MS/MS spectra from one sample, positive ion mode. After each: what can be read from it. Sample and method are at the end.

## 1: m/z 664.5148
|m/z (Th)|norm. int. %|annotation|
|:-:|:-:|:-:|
|67.0551|100.0|C5H7+|
|81.0706|97.7|C6H9+|
|337.2736|84.4|C21H37O3+|
|95.0861|68.8|C7H11+|
|93.0705|62.8|C7H9+|
|79.0550|58.2|C6H7+|
|91.0548|52.9|C7H7+|
|105.0704|48.0|C8H9+|
|69.0707|39.8|C5H9+|
|119.0859|38.3|C9H11+|
|109.1016|32.2|C8H13+|
|55.0552|32.0|C4H7+|
|107.0860|31.7|C8H11+|
|275.2006|30.5|C18H27O2+|
|131.0858|29.4|C10H11+|
|133.1016|25.5|C10H13+|
|145.1014|24.8|C11H13+|
|121.1016|23.3|C9H13+|
|117.0704|23.2|C9H9+|
|611.4666|22.3|C39H63O5+ (2 H2O + NH3 lost)|
|83.0862|21.3|C6H11+|
|159.1172|20.9|C12H15+|
|57.0345|19.9|C3H5O+|
|349.2375|17.3|C21H33O4+|
|147.1172|16.1|C11H15+|
|185.1325|15.1|C14H17+|
|257.1904|15.0|C18H25O+|
|173.1324|13.6|C13H17+|
-> Best ion formula, uncertain: C39H70NO7+. Collision energy 27.5.

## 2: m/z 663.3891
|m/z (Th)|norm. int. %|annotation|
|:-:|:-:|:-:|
|177.0547|100.0|C10H9O3+|
|145.0285|47.3|C9H5O2+|
|119.0859|31.6|C9H11+|
|145.1012|25.3|C11H13+|
|107.0860|23.1|C8H11+|
|105.0704|22.4|C8H9+|
|201.1276|21.8|C14H17O+|
|95.0861|21.4|C7H11+|
|117.0338|18.1|C8H5O+|
|159.1169|17.5|C12H15+|
|433.3106|17.3|C30H41O2+|
|173.1327|17.1|C13H17+|
|195.0654|16.9|C10H11O4+|
|175.1484|16.7|C13H19+|
|131.0856|15.9|C10H11+|
|135.1170|15.9|C10H15+|
|133.1014|15.4|C10H13+|
|121.1015|14.8|C9H13+|
|407.2937|14.1||
|187.1484|13.7|C14H19+|
|93.0705|13.6|C7H9+|
|189.1637|13.6|C14H21+|
|81.0706|13.3|C6H9+|
|201.1636|12.0|C15H21+|
|451.3212|12.0|C30H43O3+|
|199.1484|11.8|C15H19+|
|247.1327|11.4|C15H19O3+|
|183.1170|11.0|C14H15+|
-> Likely formula C40H54O8 ([M+H]+, ion C40H55O8+). Confidence 0.82. Collision energy 27.5.

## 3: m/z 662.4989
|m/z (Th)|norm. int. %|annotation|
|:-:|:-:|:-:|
|93.0705|100.0|C7H9+|
|81.0706|99.2|C6H9+|
|67.0551|92.1|C5H7+|
|335.2582|86.2|C21H35O3+|
|79.0550|85.7|C6H7+|
|105.0703|74.5|C8H9+|
|91.0549|73.9|C7H7+|
|95.0861|68.9|C7H11+|
|119.0859|54.3|C9H11+|
|107.0860|49.7|C8H11+|
|275.2006|45.3|C18H27O2+|
|131.0858|41.6|C10H11+|
|133.1014|41.0|C10H13+|
|55.0551|38.8|C4H7+|
|145.1012|38.0|C11H13+|
|69.0707|35.9|C5H9+|
|609.4488|34.8||
|159.1172|34.0|C12H15+|
|349.2372|33.6|C21H33O4+|
|57.0343|31.2|C3H5O+|
|117.0701|30.1|C9H9+|
|147.1167|29.5|C11H15+|
|109.1016|28.5|C8H13+|
|121.1016|26.4|C9H13+|
|185.1332|26.1|C14H17+|
|257.1905|24.5|C18H25O+|
|129.0698|18.9|C10H9+|
|83.0863|18.6|C6H11+|
-> Best ion formula, uncertain: C39H68NO7+. Confidence 0.59. Collision energy 27.5.

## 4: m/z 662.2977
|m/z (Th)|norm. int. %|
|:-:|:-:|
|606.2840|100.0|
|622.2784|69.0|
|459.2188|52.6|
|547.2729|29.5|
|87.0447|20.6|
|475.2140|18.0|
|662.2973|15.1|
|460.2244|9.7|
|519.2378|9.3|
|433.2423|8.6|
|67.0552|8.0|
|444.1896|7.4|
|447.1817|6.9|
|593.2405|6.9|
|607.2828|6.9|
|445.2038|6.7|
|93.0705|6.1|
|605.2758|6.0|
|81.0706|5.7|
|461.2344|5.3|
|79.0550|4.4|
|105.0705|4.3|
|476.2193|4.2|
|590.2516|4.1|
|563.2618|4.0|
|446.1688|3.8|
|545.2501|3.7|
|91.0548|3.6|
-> Neutral losses: C8H13NO5 to 459.2188. Fragments with one fitting formula: 93.0705 C7H9+, 87.0447 C4H7O2+. Collision energy 27.5.

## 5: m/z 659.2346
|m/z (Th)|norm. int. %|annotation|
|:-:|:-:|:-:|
|641.2250|100.0|C34H33N4O9+ (H2O lost)|
|581.2038|56.1|C32H29N4O7+ (C2H6O3 lost)|
|599.2108|34.0||
|659.2343|29.2|C34H35N4O10+ precursor|
|512.1667|19.8|C25H26N3O9+ (C9H9NO lost)|
|553.2087|18.5||
|613.2294|17.7|C33H33N4O8+ (CH2O2 lost)|
|521.1825|15.4||
|600.2165|13.7||
|437.1618|11.3||
|572.2228|10.4||
|493.1927|9.7|C22H29N4O9+ (C12H6O lost)|
|540.1960|9.1||
|508.1752|8.5||
|67.0551|6.7|C5H7+|
|422.1382|6.2||
|484.1660|6.1|C31H22N3O3+ (C3H13NO7 lost)|
|495.1651|6.1|C27H27O9+ (C7H8N4O lost)|
|414.1691|5.6||
|423.1453|5.6||
|451.1856|5.5||
|642.2283|5.5||
|436.1549|5.4|C28H22NO4+|
|480.1826|5.4|C30H26NO5+ (C4H9N3O5 lost)|
|509.1862|5.3||
|400.1527|4.9||
|498.1517|4.9|C24H24N3O9+ (C10H11NO lost)|
|465.1559|4.6||
-> Likely Cc1c(CCC(=O)O)c2cc3[nH]c(cc4nc(cc5nc(cc1[nH]2)C(=O)C5(C)CC(=O)O)C(=O)C4(C)CC(=O)O)c(C)c3CCC(=O)O (C34H34N4O10, [M+H]+). Confidence 0.73. Collision energy 27.5.
Possible structures for C34H34N4O10 [M+H]+ (probability): Cc1c(CCC(=O)O)c2cc3[nH]c(cc4nc(cc5nc(cc1[nH]2)C(=O)C5(C)CC(=O)O)C(=O)C4(C)CC(=O)O)c(C)c3CCC(=O)O 0.73; something else 0.27

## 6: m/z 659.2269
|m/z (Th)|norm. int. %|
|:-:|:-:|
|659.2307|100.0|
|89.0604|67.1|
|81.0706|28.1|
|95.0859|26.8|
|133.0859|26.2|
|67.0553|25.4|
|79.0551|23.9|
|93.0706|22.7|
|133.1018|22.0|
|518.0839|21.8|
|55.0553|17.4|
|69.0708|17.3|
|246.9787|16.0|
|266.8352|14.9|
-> Fragments with one fitting formula: 133.1018 C10H13+, 133.0859 C6H13O3+, 95.0859 C7H11+, 89.0604 C4H9O2+. Collision energy 27.5.

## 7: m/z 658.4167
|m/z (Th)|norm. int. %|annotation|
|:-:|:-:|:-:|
|81.0706|100.0|C6H9+|
|201.1124|57.3|C10H17O4+|
|335.2582|40.1|C21H35O3+|
|79.0550|20.7|C6H7+|
|67.0551|19.3|C5H7+|
|461.3268|16.0|C28H45O5+ (C6H15NO6 lost)|
|93.0706|14.9|C7H9+|
|95.0861|13.6|C7H11+|
|261.2218|11.8|C18H29O+|
|127.0757|8.0|C7H11O2+|
|145.0862|8.0|C7H13O3+|
|91.0548|7.4|C7H7+|
|107.0860|6.9|C8H11+|
|109.1016|6.8|C8H13+|
|57.0345|6.6|C3H5O+|
|121.1015|6.3|C9H13+|
|105.0704|5.7|C8H9+|
|133.1010|4.7|C10H13+|
|69.0707|4.5|C5H9+|
|135.1174|4.5|C10H15+|
|99.0810|4.2|C6H11O+|
|55.0551|4.1|C4H7+|
|119.0860|4.1|C9H11+|
|243.2109|3.6||
|145.1012|3.5||
|149.1321|3.5||
|131.0858|3.1||
|123.1173|2.9||
-> Likely formula C34H56O11 ([M+NH4]+, ion C34H60NO11+). Confidence 0.87. Collision energy 27.5.

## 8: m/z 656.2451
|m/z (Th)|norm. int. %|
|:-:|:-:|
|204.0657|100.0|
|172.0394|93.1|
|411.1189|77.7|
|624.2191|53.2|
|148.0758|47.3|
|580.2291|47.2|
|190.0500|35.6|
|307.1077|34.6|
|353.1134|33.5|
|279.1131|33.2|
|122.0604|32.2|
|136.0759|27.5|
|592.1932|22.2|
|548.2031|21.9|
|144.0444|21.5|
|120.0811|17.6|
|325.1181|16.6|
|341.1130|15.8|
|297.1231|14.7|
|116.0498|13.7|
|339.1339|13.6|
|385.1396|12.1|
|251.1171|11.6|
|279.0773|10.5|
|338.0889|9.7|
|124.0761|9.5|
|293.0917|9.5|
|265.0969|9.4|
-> Formula candidates: C32H38N3O12+, score 0.16. Neutral losses: CH4O to 624.2191. Fragments with one fitting formula: 144.0444 C9H6NO+, 136.0759 C8H10NO+, 124.0761 C7H10NO+, 122.0604 C7H8NO+, 120.0811 C8H10N+, 116.0498 C8H6N+. Collision energy 27.5.

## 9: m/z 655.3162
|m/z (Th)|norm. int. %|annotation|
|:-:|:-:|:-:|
|599.2538|100.0|C29H45O9P2+ (C4H8 lost)|
|83.0499|96.7|C5H7O+|
|181.0262|71.0|C5H10O5P+|
|543.1915|57.0|C25H37O9P2+ (C8H16 lost)|
|175.0157|51.4|C6H8O4P+|
|313.1200|49.3|C15H22O5P+|
|655.3159|48.4|C33H53O9P2+ precursor|
|227.0471|27.4|C10H12O4P+|
|57.0709|24.6|C4H9+|
|369.1829|24.2|C19H30O5P+|
|55.0552|20.0|C4H7+|
|129.0703|13.5|C10H9+|
|147.1171|13.2|C11H15+|
|147.0806|9.2|C10H11O+|
|257.0580|8.7|C11H14O5P+|
|128.0625|7.6||
|283.1096|7.5|C14H20O4P+|
|91.0549|6.9|C7H7+|
|98.9848|6.4|H4O4P+|
|487.1295|5.8|C21H29O9P2+ (C12H24 lost)|
|71.0500|4.5|C4H7O+|
|105.0706|4.0|C8H9+|
|141.0702|3.5||
|239.0471|3.4||
|231.0784|3.3||
|187.0157|3.2||
|95.0497|2.8||
|79.0549|2.6||
-> Best ion formula, uncertain: C33H53O9P2+. Confidence 0.66. Collision energy 27.5.
Possible structures for C33H52O9P2 [M+H]+ (probability): CC(C)(C)c1ccc(OP(=O)(O)OCC2(CO)COP(=O)(Oc3ccc(C(C)(C)C)cc3C(C)(C)C)OC2)c(C(C)(C)C)c1 (in silico) 0.13; something else 0.87

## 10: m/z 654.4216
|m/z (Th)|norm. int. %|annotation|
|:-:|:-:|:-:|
|457.3318|100.0|C29H45O4+ (C6H15NO6 lost)|
|421.3098|58.8||
|203.1435|58.0|C14H19O+|
|439.3200|57.6||
|135.0806|39.2|C9H11O+|
|95.0862|37.7|C7H11+|
|107.0860|28.5|C8H11+|
|219.1386|23.3|C14H19O2+|
|119.0859|21.4|C9H11+|
|81.0706|19.1|C6H9+|
|93.0705|16.4|C7H9+|
|145.1013|14.7|C11H13+|
|161.0965|14.6|C11H13O+|
|201.1277|14.1|C14H17O+|
|85.0291|13.7|C4H5O2+|
|79.0551|13.3|C6H7+|
|121.1018|13.0|C9H13+|
|91.0549|12.8|C7H7+|
|105.0705|12.7|C8H9+|
|133.1013|12.4|C10H13+|
|159.1169|12.4|C12H15+|
|97.0288|10.9|C5H5O2+|
|55.0552|10.8|C4H7+|
|173.1326|10.6|C13H17+|
|125.0962|10.4|C8H13O+|
|81.0342|10.1|C5H5O+|
|109.1014|9.7|C8H13+|
|67.0551|9.4|C5H7+|
-> Best ion formula, uncertain: C35H60NO10+. Confidence 0.57. Collision energy 27.5.

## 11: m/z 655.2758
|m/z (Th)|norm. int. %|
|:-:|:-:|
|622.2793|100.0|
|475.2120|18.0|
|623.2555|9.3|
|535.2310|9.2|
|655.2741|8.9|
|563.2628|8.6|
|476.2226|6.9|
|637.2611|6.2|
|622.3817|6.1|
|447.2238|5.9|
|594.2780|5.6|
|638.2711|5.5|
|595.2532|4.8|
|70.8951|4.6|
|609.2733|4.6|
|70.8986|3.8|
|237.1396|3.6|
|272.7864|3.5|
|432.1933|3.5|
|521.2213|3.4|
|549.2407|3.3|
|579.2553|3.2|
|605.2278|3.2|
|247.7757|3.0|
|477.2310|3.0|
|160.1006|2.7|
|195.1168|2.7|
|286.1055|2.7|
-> Best ion formula, uncertain: C36H39N4O8+. Collision energy 27.5.

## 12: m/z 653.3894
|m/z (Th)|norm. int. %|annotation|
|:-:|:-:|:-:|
|177.0548|100.0|C10H9O3+|
|145.0285|59.4|C9H5O2+|
|437.3052|53.3||
|455.3159|45.9|C29H43O4+ (C6H14O7 lost)|
|178.0581|44.9||
|315.1423|43.0||
|314.1384|36.6||
|199.1116|26.1|C14H15O+|
|107.0860|25.8|C8H11+|
|121.0651|25.1|C8H9O+|
|117.0338|21.8|C8H5O+|
|146.0318|21.6||
|119.0859|20.9|C9H11+|
|419.2941|20.1||
|351.1222|18.9||
|93.0704|17.1|C7H9+|
|91.0549|16.1|C7H7+|
|622.2021|16.1||
|85.0290|15.2|C4H5O2+|
|473.3244|15.0||
|201.1279|14.7|C14H17O+|
|105.0703|13.9|C8H9+|
|133.1014|13.8|C10H13+|
|321.1122|13.4|C20H17O4+|
|121.1014|12.8|C9H13+|
|95.0860|12.6|C7H11+|
|145.1013|12.6|C11H13+|
|167.0704|12.5|C9H11O3+|
-> Likely formula C35H56O11 ([M+H]+, ion C35H57O11+). Confidence 0.82. Collision energy 27.5.

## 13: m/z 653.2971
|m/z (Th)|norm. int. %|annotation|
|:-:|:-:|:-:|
|653.2966|100.0|C37H41N4O7+ precursor|
|503.2442|51.3||
|465.2289|45.1||
|535.2707|44.9||
|579.2601|44.2|C34H35N4O5+ (C3H6O2 lost)|
|621.2704|24.6|C36H37N4O6+ (CH4O lost)|
|594.2836|18.4|C35H38N4O5+•|
|421.2385|11.9||
|405.2073|10.3||
|479.2443|9.8||
|406.2162|7.9|C27H26N4+•|
|420.2308|6.5||
|488.2213|6.5||
|551.2634|6.5|C30H37N3O7+•|
|391.1911|6.0|C25H27O4+|
|419.2260|4.5||
|561.2516|3.9|C34H33N4O4+ (C3H8O3 lost)|
|433.2026|3.6||
|507.2772|3.6|C32H35N4O2+ (C5H6O5 lost)|
|452.2233|3.4|C30H30NO3+|
|480.2527|3.4||
|377.1768|3.1||
|473.1992|2.8|C30H25N4O2+ (C7H16O5 lost)|
|436.1912|2.7|C29H26NO3+|
|447.2181|2.6||
|460.2258|2.6||
|487.2114|2.5||
|504.2491|2.5||
-> Likely formula C37H40N4O7 ([M+H]+, ion C37H41N4O7+). Confidence 0.74. Collision energy 27.5.
Possible structures for C37H40N4O7 [M+H]+ (probability): C=Cc1c2[nH]c(c1C)C=C1N=C(C(=C(O)C(=O)OC)C3=NC(=CC4=NC(=C2)C(C)=C4CC)C(C)=C3C(=O)OC)C(CCC(=O)OC)C1C 0.07; C=Cc1c(C)c2cc3nc(c4c5nc(cc6[nH]c(cc1[nH]2)c(C)c6CC)C(C)=C5C(=O)OC4(OC)C(=O)OC)C(CCC(=O)OC)C3C 0.04; something else 0.89

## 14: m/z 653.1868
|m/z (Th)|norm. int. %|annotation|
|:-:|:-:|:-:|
|131.0494|100.0|C9H7O+|
|163.0393|44.8|C9H7O3+|
|103.0548|28.3|C8H7+|
|135.0443|10.4|C8H7O2+|
|149.0600|7.5|C9H9O2+|
|473.3264|5.6||
|293.1028|4.8|C15H17O6+|
|81.0342|4.7|C5H5O+|
|145.0287|4.7|C9H5O2+|
|474.3294|4.2||
|89.0393|3.8||
|275.0919|3.5||
|85.0292|3.4||
|97.0291|3.4||
|117.0340|3.4||
|69.0344|2.6||
-> Likely formula C33H32O14 ([M+H]+, ion C33H33O14+). Confidence 0.71. Collision energy 27.5.

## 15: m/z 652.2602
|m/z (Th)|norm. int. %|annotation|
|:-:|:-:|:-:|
|147.0442|100.0|C9H7O2+|
|81.0706|67.5|C6H9+|
|481.0986|29.4|C21H21O13+ (C10H21NO lost)|
|119.0495|18.3|C8H7O+|
|127.0393|14.8|C6H7O3+|
|137.1326|12.5|C10H17+|
|91.0549|10.2|C7H7+|
|95.0860|9.3|C7H11+|
|79.0551|5.2|C6H7+|
|81.0343|5.1|C5H5O+|
|109.0288|4.8|C6H5O2+|
|231.0491|4.4||
|97.0291|4.2|C5H5O2+|
|99.0449|4.1|C5H7O2+|
|85.0289|3.5||
|213.0394|2.8||
|67.0548|2.7||
|87.0083|2.0||
-> Likely formula C31H38O14 ([M+NH4]+, ion C31H42NO14+). Confidence 0.82. Collision energy 27.5.
Possible structures for C31H38O14 [M+NH4]+ (probability): CC(=O)OC1C(OCCc2ccc(O)cc2)OC(COC(=O)C=Cc2ccc(O)cc2)C(O)C1OC1OC(C)C(O)C(O)C1O 0.20; CC(=O)OCC1OC(OC2CCCCC2OC(C)=O)C(OC(=O)C=Cc2ccc(OC(C)=O)cc2)C(OC(C)=O)C1OC(C)=O 0.09; something else 0.71

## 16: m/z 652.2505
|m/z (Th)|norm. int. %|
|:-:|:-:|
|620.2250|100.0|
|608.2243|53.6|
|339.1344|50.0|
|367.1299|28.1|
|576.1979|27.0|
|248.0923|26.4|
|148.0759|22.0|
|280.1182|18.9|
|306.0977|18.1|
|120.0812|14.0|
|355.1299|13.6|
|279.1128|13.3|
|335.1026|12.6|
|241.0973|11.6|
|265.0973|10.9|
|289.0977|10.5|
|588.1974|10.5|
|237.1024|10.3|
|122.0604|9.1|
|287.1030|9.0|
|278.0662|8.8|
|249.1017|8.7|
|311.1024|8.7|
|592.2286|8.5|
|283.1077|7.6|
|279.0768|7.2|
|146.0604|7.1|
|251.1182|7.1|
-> Formula candidates: C33H38N3O11+, score 0.15. Neutral losses: CH4O to 620.2250. Fragments with one fitting formula: 122.0604 C7H8NO+, 120.0812 C8H10N+. Collision energy 27.5.

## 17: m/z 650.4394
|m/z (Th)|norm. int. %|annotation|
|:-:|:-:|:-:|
|184.0735|100.0|C5H15NO4P+|
|86.0971|32.0|C5H12N+|
|125.0001|19.9|C2H6O4P+|
|60.0817|6.6|C3H10N+|
|650.4389|5.1|C33H65NO9P+ precursor|
|71.0738|3.3||
|98.9847|3.3||
-> Likely the lipid PC 25:1;O (C33H65NO9P, [M]+). Confidence 0.70. Collision energy 27.5.

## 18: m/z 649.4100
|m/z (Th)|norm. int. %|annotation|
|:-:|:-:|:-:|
|177.0548|100.0|C10H9O3+|
|145.0286|51.1|C9H5O2+|
|195.0655|31.1|C10H11O4+|
|437.3417|23.0|C30H45O2+|
|117.0339|19.5|C8H5O+|
|119.0859|19.5|C9H11+|
|203.1796|18.9|C15H23+|
|95.0861|18.8|C7H11+|
|189.1639|16.4|C14H21+|
|121.1016|15.3|C9H13+|
|107.0860|14.3|C8H11+|
|215.1799|14.3|C16H23+|
|133.1014|11.9|C10H13+|
|201.1639|11.6|C15H21+|
|81.0706|11.5|C6H9+|
|147.1170|10.7|C11H15+|
|105.0704|10.3|C8H9+|
|109.1016|10.3|C8H13+|
|175.1484|8.9|C13H19+|
|177.1639|8.7|C13H21+|
|93.0706|8.4|C7H9+|
|145.1012|8.4|C11H13+|
|89.0392|8.0|C7H5+|
|159.1169|7.8|C12H15+|
|123.1172|7.3|C9H15+|
|149.1328|7.3|C11H17+|
|135.1171|7.2|C10H15+|
|149.0598|7.1|C9H9O2+|
-> [M+H]+ of C40H56O7; a weak lead is Eucalyptolic acid, COc1cc(C=CC(=O)OC2C(O)CC3(C)C(CCC4(C)C3CC=C3C5CC(C)(C)CCC5(C(=O)O)CCC34C)C2(C)C)ccc1O or something close to it. Confidence 0.52. Collision energy 27.5.

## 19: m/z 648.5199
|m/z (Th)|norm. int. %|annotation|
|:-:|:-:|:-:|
|337.2738|100.0|C21H37O3+|
|67.0551|90.0|C5H7+|
|81.0706|80.8|C6H9+|
|95.0862|67.2|C7H11+|
|93.0705|58.5|C7H9+|
|79.0550|46.2|C6H7+|
|91.0548|41.6|C7H7+|
|55.0551|34.9|C4H7+|
|105.0703|34.1|C8H9+|
|69.0707|33.5|C5H9+|
|119.0860|32.4|C9H11+|
|107.0862|31.7|C8H11+|
|351.2526|29.3||
|133.1013|27.5|C10H13+|
|121.1012|24.5|C9H13+|
|613.4854|24.1|C39H65O5+ (H2O + NH3 lost)|
|259.2055|22.4|C18H27O+|
|109.1014|20.1|C8H13+|
|131.0857|19.9|C10H11+|
|57.0342|19.2|C3H5O+|
|83.0861|16.9|C6H11+|
|147.1164|15.6|C11H15+|
|135.1168|15.3|C10H15+|
|277.2162|15.0|C18H29O2+|
|145.1011|14.3|C11H13+|
|117.0700|13.7|C9H9+|
|161.1319|12.1||
|123.1171|11.9|C9H15+|
-> Best ion formula, uncertain: C39H70NO6+. Collision energy 27.5.

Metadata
Source given for the study: Perilla frutescens
Acquired on: Q Exactive
Project: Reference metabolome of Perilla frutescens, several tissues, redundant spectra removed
